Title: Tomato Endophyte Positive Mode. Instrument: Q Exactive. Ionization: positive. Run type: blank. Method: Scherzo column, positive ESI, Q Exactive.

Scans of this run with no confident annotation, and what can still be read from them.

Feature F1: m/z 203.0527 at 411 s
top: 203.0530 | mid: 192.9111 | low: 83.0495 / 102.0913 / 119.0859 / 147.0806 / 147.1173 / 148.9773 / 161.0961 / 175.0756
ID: Tentative composition C6H12NaO6+. This ion alone may not settle the call.

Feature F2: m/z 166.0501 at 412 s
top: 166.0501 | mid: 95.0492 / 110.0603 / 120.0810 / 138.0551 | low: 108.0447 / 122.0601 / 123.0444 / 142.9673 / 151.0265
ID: Ion C8H8NO3+, likely [M+H]+ of C8H7NO3; structure open. Confidence 0.87.
Fragment ions: 95.0492: C6H7O+; 108.0447: C6H6NO+; 110.0603: C6H8NO+; 122.0601: C7H8NO+; 123.0444: C7H7O2+; 138.0551: C7H8NO2+; 151.0265: C7H5NO3+•; 166.0501: C8H8NO3+ (precursor)
Possible structures for C8H7NO3 [M+H]+ (probability): Coixol, COc1ccc2nc(O)oc2c1 45%; 5-methoxy-3H-1,3-benzoxazol-2-one, COc1ccc2oc(=O)[nH]c2c1 11%; other 44%

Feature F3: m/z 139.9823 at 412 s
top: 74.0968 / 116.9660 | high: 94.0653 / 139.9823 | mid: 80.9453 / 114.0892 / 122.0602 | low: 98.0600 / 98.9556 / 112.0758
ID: Reads as inorganic or metal-containing ion. A better scan would help confirm this. Confidence 0.78.

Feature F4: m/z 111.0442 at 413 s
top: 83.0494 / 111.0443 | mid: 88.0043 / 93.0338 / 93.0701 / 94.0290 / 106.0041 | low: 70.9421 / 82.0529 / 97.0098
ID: Ion C6H7O2+, likely [M+H]+ of C6H6O2; structure open. Confidence 0.82.
Fragment ions: 83.0494: C5H7O+; 93.0338: C6H5O+; 111.0443: C6H7O2+ (precursor)
Possible structures for C6H6O2 [M+H]+ (probability): Hydroquinone, Oc1ccc(O)cc1 9%; Resorcinol, Oc1cccc(O)c1 6%; Catechol, Oc1ccccc1O 6%; 5-Methylfurfural, Cc1ccc(C=O)o1 4%; other 75%

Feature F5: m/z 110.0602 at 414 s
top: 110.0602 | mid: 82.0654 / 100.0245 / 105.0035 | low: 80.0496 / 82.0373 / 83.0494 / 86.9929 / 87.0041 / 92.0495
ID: The ion is C6H8NO+.

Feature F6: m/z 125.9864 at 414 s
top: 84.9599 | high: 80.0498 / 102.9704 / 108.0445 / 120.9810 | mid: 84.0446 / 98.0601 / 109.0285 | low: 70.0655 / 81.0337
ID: Probably not a sample metabolite as such: calcium adduct ion, CaC3H4NO2+. Confidence 0.65.

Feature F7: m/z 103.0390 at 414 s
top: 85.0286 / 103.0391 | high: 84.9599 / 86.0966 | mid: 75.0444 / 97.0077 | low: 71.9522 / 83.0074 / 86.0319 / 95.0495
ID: Neutral losses: H2O to 85.0286, CO to 75.0444. Low-mass fragments fit 85.0286 C4H5O2+, 75.0444 C3H7O2+. Formula: undetermined. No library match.

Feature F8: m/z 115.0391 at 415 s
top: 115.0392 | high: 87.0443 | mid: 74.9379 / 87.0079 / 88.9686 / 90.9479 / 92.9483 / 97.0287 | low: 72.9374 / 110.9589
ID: Neutral losses: H2O to 97.0287, CO to 87.0443, C2H4 to 87.0079. Low-mass fragments fit 87.0443 C4H7O2+, 87.0079 C3H3O3+. Formula: undetermined. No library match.
